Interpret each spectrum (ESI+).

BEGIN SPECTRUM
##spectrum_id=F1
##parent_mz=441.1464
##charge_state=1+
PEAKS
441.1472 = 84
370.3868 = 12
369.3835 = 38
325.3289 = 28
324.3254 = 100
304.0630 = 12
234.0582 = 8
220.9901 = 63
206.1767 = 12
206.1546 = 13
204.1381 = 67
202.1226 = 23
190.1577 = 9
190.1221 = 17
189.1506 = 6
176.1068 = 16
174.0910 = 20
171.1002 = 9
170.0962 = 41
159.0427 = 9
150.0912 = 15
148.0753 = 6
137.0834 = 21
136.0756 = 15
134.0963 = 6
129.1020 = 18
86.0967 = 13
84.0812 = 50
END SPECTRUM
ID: Low-mass fragments fit 170.0962 C12H12N+, 136.0756 C8H10NO+, 134.0963 C9H12N+, 86.0967 C5H12N+, 84.0812 C5H10N+. Commonly read as 84.0812 (lysine or pipecolate immonium), though other structures fit. No confident formula. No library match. Retention time: 1220 s.

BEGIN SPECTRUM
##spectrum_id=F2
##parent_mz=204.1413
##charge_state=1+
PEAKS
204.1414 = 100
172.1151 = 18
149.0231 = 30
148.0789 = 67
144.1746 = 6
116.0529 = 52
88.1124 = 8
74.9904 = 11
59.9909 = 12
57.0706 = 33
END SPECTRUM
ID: [M+H]+ of C10H21NOS; a weak lead is O-methyl N,N-dibutylcarbamothioate, CCCCN(CCCC)C(=S)OC or something close to it. Retention time: 1744 s.
Ranked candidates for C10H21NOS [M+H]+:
O-methyl N,N-dibutylcarbamothioate, CCCCN(CCCC)C(=S)OC (0.40)
other (0.60)
Assigned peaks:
57.0706 C4H9+
59.9909 CH2NS+
74.9904 C2H3OS+
88.1124 C5H14N+
116.0529 C5H10NS+
144.1746 C9H22N+
148.0789 C6H14NOS+
172.1151 C9H18NS+
204.1414 C10H22NOS+ (precursor)

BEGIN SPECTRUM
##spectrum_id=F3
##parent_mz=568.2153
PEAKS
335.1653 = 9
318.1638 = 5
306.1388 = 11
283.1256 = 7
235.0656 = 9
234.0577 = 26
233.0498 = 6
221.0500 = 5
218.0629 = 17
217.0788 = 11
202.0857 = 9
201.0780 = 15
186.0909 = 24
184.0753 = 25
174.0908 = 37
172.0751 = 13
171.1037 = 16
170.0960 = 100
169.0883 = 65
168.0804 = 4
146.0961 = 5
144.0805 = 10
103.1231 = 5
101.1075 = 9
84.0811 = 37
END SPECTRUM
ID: Low-mass fragments fit 101.1075 C5H13N2+, 84.0811 C5H10N+. Commonly read as 84.0811 (lysine or pipecolate immonium), though other structures fit. No confident formula. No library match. Retention time: 1559 s.

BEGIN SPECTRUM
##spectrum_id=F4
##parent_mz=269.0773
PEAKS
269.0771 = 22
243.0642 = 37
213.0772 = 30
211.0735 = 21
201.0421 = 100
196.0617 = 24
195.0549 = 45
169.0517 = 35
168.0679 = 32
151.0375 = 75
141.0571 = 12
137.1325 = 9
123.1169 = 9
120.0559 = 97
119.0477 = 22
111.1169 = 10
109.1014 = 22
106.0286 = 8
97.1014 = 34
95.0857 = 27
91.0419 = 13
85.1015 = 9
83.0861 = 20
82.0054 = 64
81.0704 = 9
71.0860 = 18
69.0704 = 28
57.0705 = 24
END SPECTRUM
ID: Probably not a sample metabolite as such: calcium adduct ion, CaC8H18N2O4Na+. Retention time: 1915 s.

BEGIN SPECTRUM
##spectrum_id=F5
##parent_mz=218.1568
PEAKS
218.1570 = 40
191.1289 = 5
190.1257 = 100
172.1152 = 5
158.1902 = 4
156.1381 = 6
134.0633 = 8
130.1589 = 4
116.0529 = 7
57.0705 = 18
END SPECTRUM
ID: Tentatively O-ethyl N,N-dibutylcarbamothioate, CCCCN(CCCC)C(=S)OCC (C11H23NOS, [M+H]+). Retention time: 1884 s.
Ranked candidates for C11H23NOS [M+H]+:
O-ethyl N,N-dibutylcarbamothioate, CCCCN(CCCC)C(=S)OCC (0.59)
Butylate, CCSC(=O)N(CC(C)C)CC(C)C (0.09)
O-ethyl N,N-bis(2-methylpropyl)carbamothioate, CCOC(=S)N(CC(C)C)CC(C)C (0.04)
S-ethyl N,N-dibutylcarbamothioate, CCCCN(CCCC)C(=O)SCC (0.04)
other (0.24)
Assigned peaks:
57.0705 C4H9+
116.0529 C5H10NS+
130.1589 C8H20N+
134.0633 C5H12NOS+
156.1381 C9H18NO+
158.1902 C10H24N+
172.1152 C9H18NS+
190.1257 C9H20NOS+
218.1570 C11H24NOS+ (precursor)

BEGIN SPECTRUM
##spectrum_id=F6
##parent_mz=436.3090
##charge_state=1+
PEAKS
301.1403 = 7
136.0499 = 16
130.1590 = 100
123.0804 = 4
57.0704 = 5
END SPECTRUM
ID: Low-mass fragments fit 130.1590 C8H20N+, 57.0704 C4H9+. No confident formula. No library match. Retention time: 1710 s.

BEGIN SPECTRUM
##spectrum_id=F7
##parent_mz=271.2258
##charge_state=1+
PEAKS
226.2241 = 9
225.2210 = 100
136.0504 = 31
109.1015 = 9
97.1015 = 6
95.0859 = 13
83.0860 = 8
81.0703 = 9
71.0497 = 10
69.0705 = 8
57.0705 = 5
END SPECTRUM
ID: [M+H]+ of C16H30O3; a weak lead is 5-Oxohexadecanoic acid, CCCCCCCCCCCC(=O)CCCC(=O)O or something close to it. Class: Fatty Acyls. Retention time: 1885 s.
Ranked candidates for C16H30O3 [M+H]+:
5-Oxohexadecanoic acid, CCCCCCCCCCCC(=O)CCCC(=O)O (0.51)
other (0.49)
Assigned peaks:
57.0705 C4H9+
69.0705 C5H9+
71.0497 C4H7O+
81.0703 C6H9+
83.0860 C6H11+
95.0859 C7H11+
97.1015 C7H13+
109.1015 C8H13+
225.2210 C15H29O+

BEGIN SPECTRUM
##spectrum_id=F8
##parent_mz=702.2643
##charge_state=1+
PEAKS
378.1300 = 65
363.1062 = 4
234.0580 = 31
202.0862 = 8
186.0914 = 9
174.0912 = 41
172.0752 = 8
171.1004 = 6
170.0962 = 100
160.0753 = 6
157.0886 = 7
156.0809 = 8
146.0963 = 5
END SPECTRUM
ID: Low-mass fragments fit 156.0809 C11H10N+. No confident formula. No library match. Retention time: 1506 s.

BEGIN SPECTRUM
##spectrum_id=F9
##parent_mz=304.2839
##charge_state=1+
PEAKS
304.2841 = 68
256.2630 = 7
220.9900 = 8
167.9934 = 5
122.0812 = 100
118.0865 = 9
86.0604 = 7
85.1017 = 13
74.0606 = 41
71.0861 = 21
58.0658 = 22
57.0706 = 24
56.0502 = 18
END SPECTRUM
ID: [M+H]+ of C17H37NO3; a weak lead is N,N-bis(2-hydroxyethyl)tridecan-1-amine oxide, CCCCCCCCCCCCC[N+]([O-])(CCO)CCO or something close to it. Retention time: 1324 s.
Ranked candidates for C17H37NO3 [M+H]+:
N,N-bis(2-hydroxyethyl)tridecan-1-amine oxide, CCCCCCCCCCCCC[N+]([O-])(CCO)CCO (0.38)
CCCCCCCCCCCC(C)[N+]([O-])(CCO)CCO (in silico) (0.03)
other (0.59)
Assigned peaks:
56.0502 C3H6N+
57.0706 C4H9+
58.0658 C3H8N+
71.0861 C5H11+
74.0606 C3H8NO+
85.1017 C6H13+
86.0604 C4H8NO+
118.0865 C5H12NO2+
122.0812 C4H12NO3+
304.2841 C17H38NO3+ (precursor)

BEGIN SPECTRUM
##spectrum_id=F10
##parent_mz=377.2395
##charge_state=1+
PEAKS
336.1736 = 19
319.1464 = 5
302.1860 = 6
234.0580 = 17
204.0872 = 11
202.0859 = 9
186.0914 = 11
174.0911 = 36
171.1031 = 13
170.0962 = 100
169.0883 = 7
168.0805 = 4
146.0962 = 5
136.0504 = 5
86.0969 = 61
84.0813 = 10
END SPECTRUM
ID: Low-mass fragments fit 170.0962 C12H12N+, 86.0969 C5H12N+, 84.0813 C5H10N+. No confident formula. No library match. Retention time: 1266 s.

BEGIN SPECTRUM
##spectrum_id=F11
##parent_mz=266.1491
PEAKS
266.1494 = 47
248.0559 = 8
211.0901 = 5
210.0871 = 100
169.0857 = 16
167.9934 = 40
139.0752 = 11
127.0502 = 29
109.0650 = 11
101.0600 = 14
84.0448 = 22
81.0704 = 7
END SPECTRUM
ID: Precursor loses C4H8 to 210.0871. Low-mass fragments fit 127.0502 C5H7N2O2+, 109.0650 C7H9O+, 101.0600 C5H9O2+, 84.0448 C4H6NO+, 81.0704 C6H9+. Commonly read as 84.0448 (glutamate or glutamine fragment), though other structures fit. No confident formula. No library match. Retention time: 1282 s.

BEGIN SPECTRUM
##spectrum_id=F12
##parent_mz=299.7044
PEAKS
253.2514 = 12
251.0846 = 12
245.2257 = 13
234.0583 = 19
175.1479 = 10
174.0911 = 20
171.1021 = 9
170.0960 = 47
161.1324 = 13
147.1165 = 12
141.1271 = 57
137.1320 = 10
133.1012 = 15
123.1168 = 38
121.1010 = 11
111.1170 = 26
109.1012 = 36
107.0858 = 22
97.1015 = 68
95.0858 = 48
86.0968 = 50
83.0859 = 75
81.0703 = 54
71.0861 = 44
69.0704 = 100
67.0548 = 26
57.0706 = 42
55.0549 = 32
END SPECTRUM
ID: Low-mass fragments fit 97.1015 C7H13+, 95.0858 C7H11+, 86.0968 C5H12N+, 83.0859 C6H11+, 81.0703 C6H9+, 71.0861 C5H11+, 69.0704 C5H9+, 67.0548 C5H7+, 57.0706 C4H9+, 55.0549 C4H7+. Commonly read as 86.0968 (leucine or isoleucine immonium), though other structures fit. No confident formula. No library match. Retention time: 1936 s.

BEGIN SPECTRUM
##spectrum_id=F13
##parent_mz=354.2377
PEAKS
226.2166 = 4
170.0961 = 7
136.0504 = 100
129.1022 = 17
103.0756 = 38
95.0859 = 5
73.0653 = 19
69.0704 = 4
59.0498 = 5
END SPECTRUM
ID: Low-mass fragments fit 136.0504 C6H6N3O+, 129.1022 C6H13N2O+, 103.0756 C5H11O2+, 73.0653 C4H9O+, 59.0498 C3H7O+. No confident formula. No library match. Retention time: 1306 s.

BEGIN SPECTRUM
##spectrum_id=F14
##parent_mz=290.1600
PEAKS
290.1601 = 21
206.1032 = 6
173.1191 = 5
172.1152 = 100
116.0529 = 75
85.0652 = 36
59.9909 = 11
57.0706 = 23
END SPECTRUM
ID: Likely formula C14H27NOS2 ([M+H]+, ion C14H28NOS2+). Retention time: 1765 s.
Assigned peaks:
57.0706 C4H9+
59.9909 CH2NS+
85.0652 C5H9O+
116.0529 C5H10NS+
172.1152 C9H18NS+
206.1032 C9H20NS2+
290.1601 C14H28NOS2+ (precursor)

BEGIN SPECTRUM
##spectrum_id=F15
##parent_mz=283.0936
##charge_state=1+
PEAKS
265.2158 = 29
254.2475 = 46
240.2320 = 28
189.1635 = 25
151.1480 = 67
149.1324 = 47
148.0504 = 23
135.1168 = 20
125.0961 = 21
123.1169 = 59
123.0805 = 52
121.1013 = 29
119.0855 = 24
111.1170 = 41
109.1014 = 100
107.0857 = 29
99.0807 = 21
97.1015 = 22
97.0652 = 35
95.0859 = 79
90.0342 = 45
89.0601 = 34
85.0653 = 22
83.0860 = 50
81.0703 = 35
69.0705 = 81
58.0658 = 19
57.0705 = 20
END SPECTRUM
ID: Low-mass fragments fit 148.0504 C7H6N3O+, 125.0961 C8H13O+, 123.1169 C9H15+, 123.0805 C8H11O+, 121.1013 C9H13+, 119.0855 C9H11+, 111.1170 C8H15+, 109.1014 C8H13+, 107.0857 C8H11+, 99.0807 C6H11O+, 97.1015 C7H13+, 97.0652 C6H9O+, 95.0859 C7H11+, 90.0342 C6H4N+, 89.0601 C4H9O2+, 85.0653 C5H9O+, 83.0860 C6H11+, 81.0703 C6H9+, 69.0705 C5H9+, 58.0658 C3H8N+, 57.0705 C4H9+. Commonly read as 89.0601 (polyethylene glycol unit), though other structures fit. No confident formula. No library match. Retention time: 1267 s.

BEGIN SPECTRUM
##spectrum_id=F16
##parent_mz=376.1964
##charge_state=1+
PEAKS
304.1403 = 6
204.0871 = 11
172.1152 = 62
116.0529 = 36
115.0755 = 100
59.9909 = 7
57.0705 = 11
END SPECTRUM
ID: Low-mass fragments fit 115.0755 C6H11O2+, 57.0705 C4H9+. No confident formula. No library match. Retention time: 1947 s.

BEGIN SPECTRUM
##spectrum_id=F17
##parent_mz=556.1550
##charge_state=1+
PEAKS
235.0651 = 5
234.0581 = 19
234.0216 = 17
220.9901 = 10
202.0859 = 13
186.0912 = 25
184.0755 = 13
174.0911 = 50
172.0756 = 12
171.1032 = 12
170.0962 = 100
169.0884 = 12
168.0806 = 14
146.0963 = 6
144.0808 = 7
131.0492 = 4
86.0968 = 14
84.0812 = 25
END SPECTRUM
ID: Tentative composition C27H30N3O6S2+. Retention time: 1626 s.
Assigned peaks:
84.0812 C5H10N+
86.0968 C5H12N+
131.0492 C9H7O+
144.0808 C10H10N+
146.0963 C10H12N+
169.0884 C12H11N+•
170.0962 C12H12N+
172.0756 C11H10NO+
174.0911 C11H12NO+
186.0912 C12H12NO+
202.0859 C12H12NO2+
234.0581 C12H12NO2S+

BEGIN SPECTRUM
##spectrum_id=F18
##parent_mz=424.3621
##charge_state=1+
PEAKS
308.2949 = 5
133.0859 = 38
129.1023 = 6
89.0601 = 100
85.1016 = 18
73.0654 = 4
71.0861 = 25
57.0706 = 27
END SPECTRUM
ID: [M+NH4]+ of C22H46O6; a weak lead is Laureth-5, CCCCCCCCCCCCOCCOCCOCCOCCOCCO or something close to it. Retention time: 1967 s.
Ranked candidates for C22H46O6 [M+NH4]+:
Laureth-5, CCCCCCCCCCCCOCCOCCOCCOCCOCCO (0.55)
CCCCCC(C)CCCCCOCCOCCOCCOCCOCCO (0.07)
CCCCCCCCC(C)CCOCCOCCOCCOCCOCCO (0.06)
CCCCCCC(C)CCCCOCCOCCOCCOCCOCCO (0.03)
other (0.29)
Assigned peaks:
57.0706 C4H9+
71.0861 C5H11+
73.0654 C4H9O+
85.1016 C6H13+
308.2949 C20H38NO+

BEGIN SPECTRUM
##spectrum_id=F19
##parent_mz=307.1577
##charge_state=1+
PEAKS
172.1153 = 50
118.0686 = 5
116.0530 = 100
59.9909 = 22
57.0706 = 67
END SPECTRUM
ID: Tentative formulas, best first: C15H23N4OS+, score 0.83. If right, neutral C15H22N4OS, [M+H]+. Under C15H23N4OS+: fragment formulas: 172.1153 C9H18NS+, 118.0686 C5H12NS+, 116.0530 C5H10NS+, 59.9909 CH2NS+, 57.0706 C4H9+. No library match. Retention time: 1702 s.

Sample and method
Source given for the study: environmental samples
Method: carboxylic derivatization
Title: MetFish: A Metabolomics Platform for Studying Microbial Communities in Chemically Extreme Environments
